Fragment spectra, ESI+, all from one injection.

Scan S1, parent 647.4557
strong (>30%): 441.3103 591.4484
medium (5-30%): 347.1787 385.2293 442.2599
Ion formula C42H64O3P+; adduct and structure open. This scan alone may not settle the call. Observed at 3807 s.

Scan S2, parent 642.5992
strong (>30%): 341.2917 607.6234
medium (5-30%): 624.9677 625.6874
Ion formula C39H80NO5+; adduct and structure open. Some main peaks are unassigned, so the spectrum may be mixed. Observed at 3818 s.

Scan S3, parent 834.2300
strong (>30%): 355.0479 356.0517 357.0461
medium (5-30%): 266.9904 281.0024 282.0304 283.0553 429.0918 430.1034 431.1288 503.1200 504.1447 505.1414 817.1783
Reads as siloxane background ion. This scan alone may not settle the call. (p = 0.93). Observed at 3818 s.

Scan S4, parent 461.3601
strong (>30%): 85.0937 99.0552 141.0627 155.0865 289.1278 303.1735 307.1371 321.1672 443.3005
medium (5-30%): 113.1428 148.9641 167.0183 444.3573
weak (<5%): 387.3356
Ion formula C29H49O4+; adduct and structure open. This scan alone may not settle the call. Some main peaks are unassigned, so the spectrum may be mixed. Observed at 3842 s.

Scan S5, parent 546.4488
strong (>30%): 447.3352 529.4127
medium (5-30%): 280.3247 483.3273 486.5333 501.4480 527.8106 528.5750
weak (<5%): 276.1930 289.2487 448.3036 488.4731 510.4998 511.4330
Tentative composition C34H60NO4+. This scan alone may not settle the call. Observed at 3855 s.

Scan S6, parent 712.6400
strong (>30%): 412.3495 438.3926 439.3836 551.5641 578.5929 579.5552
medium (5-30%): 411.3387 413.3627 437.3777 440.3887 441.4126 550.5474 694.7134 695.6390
Tentative composition C43H86NO6+. This scan alone may not settle the call. Observed at 3890 s.

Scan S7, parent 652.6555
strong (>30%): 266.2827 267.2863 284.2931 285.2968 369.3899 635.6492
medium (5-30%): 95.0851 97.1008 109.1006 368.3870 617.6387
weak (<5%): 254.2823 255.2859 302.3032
Ion formula C42H86NO3+; adduct and structure open. Some main peaks are unassigned, so the spectrum may be mixed. Observed at 3902 s.

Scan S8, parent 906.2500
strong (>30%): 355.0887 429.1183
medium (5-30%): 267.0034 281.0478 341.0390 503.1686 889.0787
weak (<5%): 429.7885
Reads as siloxane background ion. This scan alone may not settle the call. (p = 0.92). Observed at 3909 s.

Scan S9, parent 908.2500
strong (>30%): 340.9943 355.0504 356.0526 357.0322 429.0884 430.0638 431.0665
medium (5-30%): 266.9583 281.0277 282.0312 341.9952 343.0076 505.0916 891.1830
Reads as siloxane background ion. This scan alone may not settle the call. (p = 0.93). Observed at 3910 s.

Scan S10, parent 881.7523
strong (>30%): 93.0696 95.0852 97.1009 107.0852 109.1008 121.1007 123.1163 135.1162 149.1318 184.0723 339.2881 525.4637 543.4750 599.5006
Fragments with one fitting formula: 149.1318 C11H17+, 135.1162 C10H15+, 123.1163 C9H15+, 121.1007 C9H13+, 109.1008 C8H13+, 107.0852 C8H11+, 97.1009 C7H13+, 95.0852 C7H11+, 93.0696 C7H9+. Observed at 3921 s.

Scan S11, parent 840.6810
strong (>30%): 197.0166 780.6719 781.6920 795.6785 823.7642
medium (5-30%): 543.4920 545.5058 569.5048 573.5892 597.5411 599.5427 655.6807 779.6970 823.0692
Tentative composition C49H95NO7P+. This scan alone may not settle the call. Observed at 3967 s.

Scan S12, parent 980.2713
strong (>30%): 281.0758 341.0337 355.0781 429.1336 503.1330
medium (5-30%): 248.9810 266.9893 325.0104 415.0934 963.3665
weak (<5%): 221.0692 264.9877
Reads as siloxane background ion. This scan alone may not settle the call. (p = 0.93). Observed at 3982 s.

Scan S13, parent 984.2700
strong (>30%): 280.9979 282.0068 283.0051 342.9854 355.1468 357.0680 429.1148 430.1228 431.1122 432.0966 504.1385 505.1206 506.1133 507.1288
Reads as siloxane background ion. This scan alone may not settle the call. (p = 0.93). Observed at 3985 s.

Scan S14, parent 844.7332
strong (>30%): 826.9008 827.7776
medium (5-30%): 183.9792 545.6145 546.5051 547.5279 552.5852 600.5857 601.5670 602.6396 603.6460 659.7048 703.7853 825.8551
Tentative composition C53H98NO6+. Observed at 4012 s.

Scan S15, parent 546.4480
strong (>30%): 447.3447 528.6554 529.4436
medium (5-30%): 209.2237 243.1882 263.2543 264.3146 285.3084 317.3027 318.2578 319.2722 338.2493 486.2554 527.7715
Tentative composition C34H60NO4+. Observed at 4026 s.

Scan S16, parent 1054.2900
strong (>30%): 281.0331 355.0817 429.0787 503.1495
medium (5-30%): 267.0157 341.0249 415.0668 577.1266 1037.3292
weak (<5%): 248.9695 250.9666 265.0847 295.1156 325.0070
Reads as siloxane background ion. This scan alone may not settle the call. (p = 0.93). Observed at 4040 s.

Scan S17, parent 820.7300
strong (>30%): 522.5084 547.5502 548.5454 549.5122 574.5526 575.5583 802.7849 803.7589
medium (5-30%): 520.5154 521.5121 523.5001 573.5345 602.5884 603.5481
Tentative composition C51H98NO6+. This scan alone may not settle the call. Observed at 4069 s.

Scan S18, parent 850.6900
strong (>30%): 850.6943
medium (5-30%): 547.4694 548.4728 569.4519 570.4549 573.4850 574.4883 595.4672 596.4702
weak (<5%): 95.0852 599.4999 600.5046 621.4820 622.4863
Tentative composition C53H94NaO6+. Observed at 4080 s.

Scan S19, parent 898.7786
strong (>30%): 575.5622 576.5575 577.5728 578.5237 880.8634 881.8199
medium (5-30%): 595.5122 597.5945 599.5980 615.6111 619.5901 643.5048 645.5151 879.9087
Tentative composition C57H104NO6+. Observed at 4085 s.

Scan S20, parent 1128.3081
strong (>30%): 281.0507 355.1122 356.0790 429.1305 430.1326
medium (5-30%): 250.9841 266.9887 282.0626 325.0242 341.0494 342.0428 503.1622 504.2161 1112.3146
Reads as siloxane background ion. This scan alone may not settle the call. (p = 0.93). Observed at 4087 s.

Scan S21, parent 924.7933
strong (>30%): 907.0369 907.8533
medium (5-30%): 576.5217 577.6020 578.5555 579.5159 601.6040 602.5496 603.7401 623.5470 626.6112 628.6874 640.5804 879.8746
Tentative composition C59H106NO6+. Observed at 4097 s.

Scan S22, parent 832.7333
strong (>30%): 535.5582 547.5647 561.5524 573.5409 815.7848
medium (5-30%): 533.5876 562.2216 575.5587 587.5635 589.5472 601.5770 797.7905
Tentative composition C52H98NO6+. Observed at 4098 s.

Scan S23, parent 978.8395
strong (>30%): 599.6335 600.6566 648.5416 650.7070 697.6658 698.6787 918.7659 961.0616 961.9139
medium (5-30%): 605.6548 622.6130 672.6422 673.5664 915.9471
Tentative composition C63H112NO6+. Observed at 4100 s.

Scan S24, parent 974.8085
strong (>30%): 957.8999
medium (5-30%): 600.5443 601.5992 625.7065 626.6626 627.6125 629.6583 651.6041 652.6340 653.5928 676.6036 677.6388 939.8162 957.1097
Tentative composition C63H108NO6+. Some main peaks are unassigned, so the spectrum may be mixed. Observed at 4112 s.

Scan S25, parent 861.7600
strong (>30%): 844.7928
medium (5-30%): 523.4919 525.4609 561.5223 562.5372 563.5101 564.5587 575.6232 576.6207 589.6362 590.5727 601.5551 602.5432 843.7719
Tentative composition C53H101N2O6+. This ion alone may not settle the call. (p = 0.63). Observed at 4120 s.
Annotated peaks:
  525.4609 C31H61N2O4+
  561.5223 C37H69O3+
  563.5101 C35H67N2O3+
  575.6232 C39H79N2+
  589.6362 C40H81N2+
  601.5551 C40H73O3+

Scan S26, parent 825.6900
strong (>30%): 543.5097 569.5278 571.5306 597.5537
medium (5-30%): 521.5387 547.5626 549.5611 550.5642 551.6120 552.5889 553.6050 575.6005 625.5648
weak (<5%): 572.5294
Ion formula C51H94NaO6+; adduct and structure open. This scan alone may not settle the call. (p = 0.95). Observed at 4125 s.
Annotated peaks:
  551.6120 C38H79O+
  569.5278 C39H69O2+
  597.5537 C39H74NaO2+

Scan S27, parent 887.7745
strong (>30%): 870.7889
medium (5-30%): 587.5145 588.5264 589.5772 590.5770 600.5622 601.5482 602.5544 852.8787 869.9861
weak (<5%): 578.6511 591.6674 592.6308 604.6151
Tentative composition C55H103N2O6+. This ion alone may not settle the call. Some main peaks are unassigned, so the spectrum may be mixed. Observed at 4127 s.

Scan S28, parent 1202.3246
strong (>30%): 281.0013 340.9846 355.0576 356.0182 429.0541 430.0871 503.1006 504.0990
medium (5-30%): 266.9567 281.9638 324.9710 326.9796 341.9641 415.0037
Reads as siloxane background ion. This scan alone may not settle the call. (p = 0.93). Observed at 4129 s.

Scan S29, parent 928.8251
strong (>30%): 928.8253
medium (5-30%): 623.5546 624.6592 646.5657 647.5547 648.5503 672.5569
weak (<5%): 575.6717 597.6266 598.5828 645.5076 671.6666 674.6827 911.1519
Tentative composition C59H110NO6+. Observed at 4135 s.

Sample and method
Sample origin: Mus musculus
Mass spectrometer: LTQ Orbitrap Velos
Time: 2 days
Material: lung
Method: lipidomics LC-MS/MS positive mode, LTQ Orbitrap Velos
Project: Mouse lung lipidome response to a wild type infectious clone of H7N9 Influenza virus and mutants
Tags: omics, lipidomics, H7N9
